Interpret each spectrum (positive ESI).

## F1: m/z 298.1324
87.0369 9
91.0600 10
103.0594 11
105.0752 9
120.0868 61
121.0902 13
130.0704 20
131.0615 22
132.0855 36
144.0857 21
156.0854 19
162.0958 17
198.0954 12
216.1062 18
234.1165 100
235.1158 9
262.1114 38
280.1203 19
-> Best ion formula, uncertain: C14H20NO6+. This scan alone may not settle the call. Elutes at 1.0 min.

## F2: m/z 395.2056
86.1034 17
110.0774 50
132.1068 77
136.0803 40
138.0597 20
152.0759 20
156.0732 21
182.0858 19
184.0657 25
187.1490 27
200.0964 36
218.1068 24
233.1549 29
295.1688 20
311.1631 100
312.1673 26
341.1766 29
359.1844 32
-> Best ion formula, uncertain: C16H31N2O9+. This scan alone may not settle the call. Elutes at 1.1 min.

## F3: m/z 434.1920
84.0874 13
120.0861 39 [C5H14NS+]
127.0926 13
129.1077 21
137.0516 23
166.0907 18 [C6H16NO2S+]
169.1008 35 [C13H13+]
187.1119 12 [C13H15O+]
189.0927 12 [C12H13O2+]
201.0743 31 [C13H13S+]
217.0859 11
217.1572 12 [C10H21N2O3+]
257.2014 14
289.1726 12 [C12H25N4O2S+]
323.1613 12 [C12H27N4O2S2+]
392.1824 23 [C15H30N5O3S2+ loss of C2H2O]
416.1810 12 [C17H30N5O3S2+ loss of H2O]
434.1918 100 [C17H32N5O4S2+ (precursor)]
-> Likely formula C17H31N5O4S2 ([M+H]+, ion C17H32N5O4S2+). This scan alone may not settle the call. Confidence 0.78. Elutes at 0.8 min.

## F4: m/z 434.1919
84.0877 9
86.1028 9
120.0866 31
127.0924 20
129.1076 16
153.0439 7
166.0909 18 [C6H16NO2S+]
169.1023 45 [C13H13+]
183.1162 11
200.1446 10 [C14H18N+]
201.0730 32
257.1988 8 [C12H25N4O2+]
304.1129 8
306.1327 11 [C12H24N3O2S2+]
323.1599 12 [C12H27N4O2S2+]
392.1823 16 [C15H30N5O3S2+ loss of C2H2O]
416.1811 9 [C17H30N5O3S2+ loss of H2O]
434.1918 100 [C17H32N5O4S2+ (precursor)]
-> Likely formula C17H31N5O4S2 ([M+H]+, ion C17H32N5O4S2+). This scan alone may not settle the call. Confidence 0.79. Elutes at 0.9 min.

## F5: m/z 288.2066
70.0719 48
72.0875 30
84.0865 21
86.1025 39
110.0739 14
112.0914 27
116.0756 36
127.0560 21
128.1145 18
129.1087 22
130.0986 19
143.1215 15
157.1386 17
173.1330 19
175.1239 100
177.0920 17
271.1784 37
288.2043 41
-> Losses from the precursor: NH3 to 271.1784. Small ions: 127.0560 C10H7+. No confident formula. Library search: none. Elutes at 0.6 min.

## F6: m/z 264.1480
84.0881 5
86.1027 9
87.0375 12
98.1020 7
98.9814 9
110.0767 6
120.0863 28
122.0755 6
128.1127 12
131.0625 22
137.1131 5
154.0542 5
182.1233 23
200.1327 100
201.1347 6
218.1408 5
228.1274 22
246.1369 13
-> Best ion formula, uncertain: C11H22NO6+. This scan alone may not settle the call. Much of the strong signal is not assigned to this ion. Elutes at 0.7 min.

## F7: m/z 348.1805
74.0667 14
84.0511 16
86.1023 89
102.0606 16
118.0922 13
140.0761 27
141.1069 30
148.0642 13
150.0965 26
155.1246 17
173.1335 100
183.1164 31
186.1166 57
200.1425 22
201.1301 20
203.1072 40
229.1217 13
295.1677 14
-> The ion is C14H26N3O7+. This scan alone may not settle the call. Elutes at 1.1 min.

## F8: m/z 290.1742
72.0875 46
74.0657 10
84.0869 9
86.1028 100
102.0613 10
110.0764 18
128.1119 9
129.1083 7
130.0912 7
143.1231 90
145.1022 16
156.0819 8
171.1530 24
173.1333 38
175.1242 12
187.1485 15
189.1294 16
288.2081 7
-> Small ions: 156.0819 C11H10N+, 145.1022 C11H13+. No confident formula. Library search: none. Elutes at 1.0 min.

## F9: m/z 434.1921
86.1019 7
127.0923 15
129.1069 12
143.1232 12
159.0670 7
169.1015 42 [C13H13+]
183.1180 7 [C14H15+]
189.1294 6 [C13H17O+]
201.0733 28 [C13H13S+]
240.1736 6
257.2000 11 [C12H25N4O2+]
272.1473 7
306.1344 8 [C12H24N3O2S2+]
323.1612 15 [C12H27N4O2S2+]
374.1710 7 [C15H28N5O2S2+ loss of C2H4O2]
392.1794 14 [C15H30N5O3S2+ loss of C2H2O]
416.1808 11 [C17H30N5O3S2+ loss of H2O]
434.1913 100 [C17H32N5O4S2+ (precursor)]
-> Likely formula C17H31N5O4S2 ([M+H]+, ion C17H32N5O4S2+). This scan alone may not settle the call. Confidence 0.80. Elutes at 1.0 min.

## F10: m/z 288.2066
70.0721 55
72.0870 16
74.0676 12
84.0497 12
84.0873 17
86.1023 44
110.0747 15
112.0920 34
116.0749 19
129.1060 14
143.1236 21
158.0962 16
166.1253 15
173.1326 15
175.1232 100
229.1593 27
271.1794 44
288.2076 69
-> Losses from the precursor: NH3 to 271.1794. No confident formula. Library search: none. Elutes at 0.6 min.

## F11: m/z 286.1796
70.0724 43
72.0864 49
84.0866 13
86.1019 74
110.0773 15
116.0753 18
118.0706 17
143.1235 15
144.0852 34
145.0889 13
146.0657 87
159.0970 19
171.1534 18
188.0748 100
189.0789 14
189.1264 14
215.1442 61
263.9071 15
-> Best ion formula, uncertain: C13H24N3O4+. Another ion of the same compound would help confirm this. Much of the strong signal is not assigned to this ion. Elutes at 1.1 min.

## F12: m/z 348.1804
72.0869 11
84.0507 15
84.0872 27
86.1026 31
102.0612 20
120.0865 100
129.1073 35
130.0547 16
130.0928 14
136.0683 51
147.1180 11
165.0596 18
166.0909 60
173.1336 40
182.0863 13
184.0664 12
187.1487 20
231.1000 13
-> Small ions: 173.1336 C13H17+, 147.1180 C11H15+. No confident formula. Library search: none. Elutes at 0.7 min.

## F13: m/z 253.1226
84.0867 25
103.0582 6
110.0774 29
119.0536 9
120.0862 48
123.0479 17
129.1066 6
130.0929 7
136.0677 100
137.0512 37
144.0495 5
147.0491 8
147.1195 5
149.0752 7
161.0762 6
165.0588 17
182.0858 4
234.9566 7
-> Candidate ion formulas, none certain: C9H21N2O4S+, score 0.10. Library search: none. Elutes at 0.7 min.

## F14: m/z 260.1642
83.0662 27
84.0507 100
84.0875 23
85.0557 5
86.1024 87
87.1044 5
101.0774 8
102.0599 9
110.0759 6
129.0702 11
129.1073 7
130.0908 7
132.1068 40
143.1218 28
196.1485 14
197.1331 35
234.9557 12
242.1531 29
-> Best ion formula, uncertain: C11H22N3O4+. This scan alone may not settle the call. Much of the strong signal is not assigned to this ion. Elutes at 1.0 min.

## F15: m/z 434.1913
127.0916 19
129.1073 8
132.1059 8
159.0638 10
169.1012 46 [C13H13+]
170.1050 7
183.1189 11 [C14H15+]
201.0727 26
240.1738 8
257.2011 8
272.1445 8 [C12H22N3O2S+]
289.1734 8 [C12H25N4O2S+]
306.1310 10
323.1611 19 [C12H27N4O2S2+]
374.1731 8 [C15H28N5O2S2+ loss of C2H4O2]
392.1810 16 [C15H30N5O3S2+ loss of C2H2O]
416.1790 9 [C17H30N5O3S2+ loss of H2O]
434.1921 100 [C17H32N5O4S2+ (precursor)]
-> Likely formula C17H31N5O4S2 ([M+H]+, ion C17H32N5O4S2+). This scan alone may not settle the call. Confidence 0.77. Elutes at 1.0 min.

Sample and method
Organism: Mus musculus
MS platform: impact
Preparation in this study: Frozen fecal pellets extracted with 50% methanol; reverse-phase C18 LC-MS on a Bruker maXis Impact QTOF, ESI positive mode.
Infection phase: post
Latitude and longitude as deposited: 32.84 N, 117.26 W
Material: feces
Time: day 17 post-infection
Extract: 50% methanol
Method: LC-MS C18 positive ESI, maXis Impact
Treatment: Trypanosoma cruzi infection (CL+Luc)
Health: Chagas disease (infected)
